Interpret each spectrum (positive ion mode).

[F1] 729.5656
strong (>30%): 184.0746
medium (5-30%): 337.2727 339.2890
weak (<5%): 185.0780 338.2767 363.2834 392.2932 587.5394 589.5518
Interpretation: Ion formula probably C41H79NO7P+. What was isolated is the M+1 isotope of that ion. RT = 605 s

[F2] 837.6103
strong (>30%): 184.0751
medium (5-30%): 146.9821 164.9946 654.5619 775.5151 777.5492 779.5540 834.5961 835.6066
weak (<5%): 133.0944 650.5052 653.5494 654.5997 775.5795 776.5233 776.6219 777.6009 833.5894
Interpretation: Ion C47H86N2O8P+, likely [M+NH4]+ of C47H82NO8P; structure open. Class: Glycerophospholipids. RT = 718 s

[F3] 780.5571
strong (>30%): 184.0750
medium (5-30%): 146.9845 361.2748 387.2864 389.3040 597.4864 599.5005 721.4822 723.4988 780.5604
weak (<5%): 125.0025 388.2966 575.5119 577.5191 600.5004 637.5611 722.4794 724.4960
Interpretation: Ion formula probably C42H80NNaO8P+. Class: Glycerophospholipids. RT = 726 s

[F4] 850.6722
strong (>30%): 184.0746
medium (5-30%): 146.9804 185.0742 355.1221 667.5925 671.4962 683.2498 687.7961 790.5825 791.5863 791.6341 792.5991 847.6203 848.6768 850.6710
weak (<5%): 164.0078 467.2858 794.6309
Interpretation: Likely the lipid PC O-42:5 (C50H92NO7P, [M+H]+). This scan alone may not settle the call. RT = 727 s

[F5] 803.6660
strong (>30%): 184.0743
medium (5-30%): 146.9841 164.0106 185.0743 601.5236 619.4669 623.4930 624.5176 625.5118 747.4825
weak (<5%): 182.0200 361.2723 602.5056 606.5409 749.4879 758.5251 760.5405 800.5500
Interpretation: A weak lead: PC O-38:1, C46H92NO7P, [M+H]+. What was isolated is the M+1 isotope of that ion. RT = 761 s

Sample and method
Organism or sample type: Homo sapiens
Acquired on: maXis
Study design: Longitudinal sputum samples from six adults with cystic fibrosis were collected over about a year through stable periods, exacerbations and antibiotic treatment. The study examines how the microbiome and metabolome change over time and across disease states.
Material: sputum
Extract: ethyl acetate and methanol
Clinical group: cystic fibrosis
Method: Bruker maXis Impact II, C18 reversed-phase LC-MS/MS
Project: Longitudinal CF Sputum Samples
Keywords: Cystic Fibrosis
